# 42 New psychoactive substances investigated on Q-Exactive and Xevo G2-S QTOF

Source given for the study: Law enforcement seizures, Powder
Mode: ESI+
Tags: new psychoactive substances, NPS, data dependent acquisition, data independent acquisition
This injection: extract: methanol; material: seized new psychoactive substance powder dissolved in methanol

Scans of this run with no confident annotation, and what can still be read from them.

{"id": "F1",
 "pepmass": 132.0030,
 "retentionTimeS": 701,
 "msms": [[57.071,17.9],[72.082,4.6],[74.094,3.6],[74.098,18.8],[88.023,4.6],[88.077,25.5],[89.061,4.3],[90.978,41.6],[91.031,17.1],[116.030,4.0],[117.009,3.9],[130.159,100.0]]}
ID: Not annotated.

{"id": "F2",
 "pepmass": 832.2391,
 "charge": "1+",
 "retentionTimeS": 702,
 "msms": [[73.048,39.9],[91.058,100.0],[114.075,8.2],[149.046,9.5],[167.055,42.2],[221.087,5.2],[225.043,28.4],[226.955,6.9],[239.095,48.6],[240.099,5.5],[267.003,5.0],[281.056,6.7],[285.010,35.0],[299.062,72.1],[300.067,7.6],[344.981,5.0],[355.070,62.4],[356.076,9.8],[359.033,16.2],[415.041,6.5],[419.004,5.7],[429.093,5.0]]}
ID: Likely siloxane background ion. (p = 0.95)

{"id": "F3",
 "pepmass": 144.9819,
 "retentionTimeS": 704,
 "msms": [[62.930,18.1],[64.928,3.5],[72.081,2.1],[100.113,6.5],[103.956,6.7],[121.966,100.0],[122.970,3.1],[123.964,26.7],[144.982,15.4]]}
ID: Likely inorganic or metal-containing ion. (p = 0.80)

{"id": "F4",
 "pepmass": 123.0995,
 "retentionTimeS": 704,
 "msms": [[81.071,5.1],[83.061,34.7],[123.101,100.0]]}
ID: Best ion formula, uncertain: C8H12N+. What was isolated is the M+1 isotope of that ion.

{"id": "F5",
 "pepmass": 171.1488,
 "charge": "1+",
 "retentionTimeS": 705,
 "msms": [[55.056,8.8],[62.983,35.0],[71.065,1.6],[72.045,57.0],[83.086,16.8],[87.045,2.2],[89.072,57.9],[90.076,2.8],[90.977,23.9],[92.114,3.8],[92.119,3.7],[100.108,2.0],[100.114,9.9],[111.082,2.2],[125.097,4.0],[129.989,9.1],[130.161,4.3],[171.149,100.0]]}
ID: [M+H]+ of C9H18N2O, probably 3-Cyclohexyl-1,1-dimethylurea, CN(C)C(=O)NC1CCCCC1. (p = 0.71).
Structure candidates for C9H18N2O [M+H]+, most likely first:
  3-Cyclohexyl-1,1-dimethylurea, CN(C)C(=O)NC1CCCCC1 (0.71)
  other (0.29)
Fragment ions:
  55.056 = C4H7+
  72.045 = C3H6NO+
  83.086 = C6H11+ (*C1CCCCC1)
  89.072 = C3H9N2O+
  100.114 = C6H14N+ (*NC1CCCCC1)
  125.097 = C8H13O+
  171.149 = C9H19N2O+ precursor

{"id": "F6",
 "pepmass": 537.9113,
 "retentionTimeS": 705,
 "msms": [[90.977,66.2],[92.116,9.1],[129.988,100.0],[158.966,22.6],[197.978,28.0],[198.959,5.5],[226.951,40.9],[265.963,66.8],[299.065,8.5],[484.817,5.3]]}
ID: Likely inorganic or metal-containing ion. (p = 0.80)

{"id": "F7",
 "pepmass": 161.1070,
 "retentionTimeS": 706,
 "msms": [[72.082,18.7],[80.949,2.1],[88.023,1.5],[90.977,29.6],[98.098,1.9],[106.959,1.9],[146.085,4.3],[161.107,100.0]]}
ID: Best ion formula, uncertain: C10H13N2+.

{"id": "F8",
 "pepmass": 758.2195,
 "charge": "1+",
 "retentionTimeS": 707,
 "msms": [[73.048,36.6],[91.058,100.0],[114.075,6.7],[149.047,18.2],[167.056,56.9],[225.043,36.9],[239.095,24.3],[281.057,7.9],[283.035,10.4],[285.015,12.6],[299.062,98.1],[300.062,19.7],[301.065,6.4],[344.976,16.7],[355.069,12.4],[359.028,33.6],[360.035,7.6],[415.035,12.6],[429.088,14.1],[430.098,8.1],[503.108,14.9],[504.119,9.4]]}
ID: Likely siloxane background ion. (p = 0.95)

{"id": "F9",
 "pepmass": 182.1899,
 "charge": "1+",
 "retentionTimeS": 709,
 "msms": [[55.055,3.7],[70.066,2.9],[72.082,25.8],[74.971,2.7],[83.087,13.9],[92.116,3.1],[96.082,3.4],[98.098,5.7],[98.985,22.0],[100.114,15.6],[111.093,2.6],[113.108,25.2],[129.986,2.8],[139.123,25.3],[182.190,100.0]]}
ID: Ion formula C12H24N+; adduct and structure open.

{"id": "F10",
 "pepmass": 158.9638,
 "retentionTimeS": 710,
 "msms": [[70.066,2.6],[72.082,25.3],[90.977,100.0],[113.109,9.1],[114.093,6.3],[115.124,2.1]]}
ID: Unknown.

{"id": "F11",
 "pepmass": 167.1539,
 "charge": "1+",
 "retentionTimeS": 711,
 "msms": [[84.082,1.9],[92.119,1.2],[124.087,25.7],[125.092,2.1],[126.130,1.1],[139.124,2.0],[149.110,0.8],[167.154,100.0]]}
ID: Fragments with one fitting formula: 139.124 C8H15N2+, 84.082 C5H10N+.

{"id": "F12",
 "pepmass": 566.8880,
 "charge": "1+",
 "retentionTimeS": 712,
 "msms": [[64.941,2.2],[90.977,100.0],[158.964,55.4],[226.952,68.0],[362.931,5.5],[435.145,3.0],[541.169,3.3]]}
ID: Likely inorganic or metal-containing ion. (p = 0.80)

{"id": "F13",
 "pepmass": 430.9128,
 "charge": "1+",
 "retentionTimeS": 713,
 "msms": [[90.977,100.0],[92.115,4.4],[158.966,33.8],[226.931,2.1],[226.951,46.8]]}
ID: Likely inorganic or metal-containing ion. (p = 0.80)

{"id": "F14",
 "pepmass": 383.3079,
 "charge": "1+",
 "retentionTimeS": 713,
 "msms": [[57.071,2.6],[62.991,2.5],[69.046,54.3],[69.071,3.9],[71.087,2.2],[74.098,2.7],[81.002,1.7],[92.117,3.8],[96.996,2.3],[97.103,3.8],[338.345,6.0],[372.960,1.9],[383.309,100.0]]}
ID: Ranked ion formulas (unconfirmed): C25H39N2O+, score 0.16; C22H43N2OS+, score 0.09. Fragments with one fitting formula: 97.103 C7H13+, 69.071 C5H9+, 69.046 C3H5N2+.

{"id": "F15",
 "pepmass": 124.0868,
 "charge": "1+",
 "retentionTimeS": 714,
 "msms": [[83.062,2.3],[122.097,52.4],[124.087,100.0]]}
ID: Best ion formula, uncertain: C6H10N3+.

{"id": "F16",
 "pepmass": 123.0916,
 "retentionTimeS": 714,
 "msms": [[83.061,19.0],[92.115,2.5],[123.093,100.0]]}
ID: Ion C7H11N2+, likely [M+H]+ of C7H10N2; structure open. (p = 0.75).
Fragment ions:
  83.061 = C4H7N2+
  123.093 = C7H11N2+ precursor

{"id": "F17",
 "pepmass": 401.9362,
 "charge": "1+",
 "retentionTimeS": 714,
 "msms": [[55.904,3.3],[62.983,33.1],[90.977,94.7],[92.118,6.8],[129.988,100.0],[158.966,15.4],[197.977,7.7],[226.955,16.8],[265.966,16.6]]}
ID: Likely inorganic or metal-containing ion. (p = 0.80)

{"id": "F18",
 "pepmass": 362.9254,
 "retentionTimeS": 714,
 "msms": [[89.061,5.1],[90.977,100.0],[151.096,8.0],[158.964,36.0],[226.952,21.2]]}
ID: Probably not a sample metabolite as such: salt cluster ion, C5H5O10Na6+. (p = 0.94)

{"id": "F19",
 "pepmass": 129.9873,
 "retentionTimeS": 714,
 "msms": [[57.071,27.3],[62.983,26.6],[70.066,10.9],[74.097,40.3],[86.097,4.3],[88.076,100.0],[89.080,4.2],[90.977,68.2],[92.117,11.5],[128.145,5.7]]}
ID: Unknown.

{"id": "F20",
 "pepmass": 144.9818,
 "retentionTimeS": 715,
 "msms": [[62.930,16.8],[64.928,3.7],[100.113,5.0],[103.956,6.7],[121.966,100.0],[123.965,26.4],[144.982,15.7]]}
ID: Likely inorganic or metal-containing ion. (p = 0.80)

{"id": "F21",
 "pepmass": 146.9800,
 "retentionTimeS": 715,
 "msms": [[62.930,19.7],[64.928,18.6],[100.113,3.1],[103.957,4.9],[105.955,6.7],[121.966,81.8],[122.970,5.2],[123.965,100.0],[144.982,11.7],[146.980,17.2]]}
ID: Likely inorganic or metal-containing ion. (p = 0.80)

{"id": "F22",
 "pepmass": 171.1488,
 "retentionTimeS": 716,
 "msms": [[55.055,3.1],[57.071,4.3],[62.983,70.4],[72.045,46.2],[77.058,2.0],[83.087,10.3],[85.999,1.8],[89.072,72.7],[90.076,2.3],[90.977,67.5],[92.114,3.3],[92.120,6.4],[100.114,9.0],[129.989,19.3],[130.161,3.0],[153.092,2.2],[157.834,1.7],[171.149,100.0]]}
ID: Ion formula C9H19N2O+; adduct and structure open. This scan alone may not settle the call.
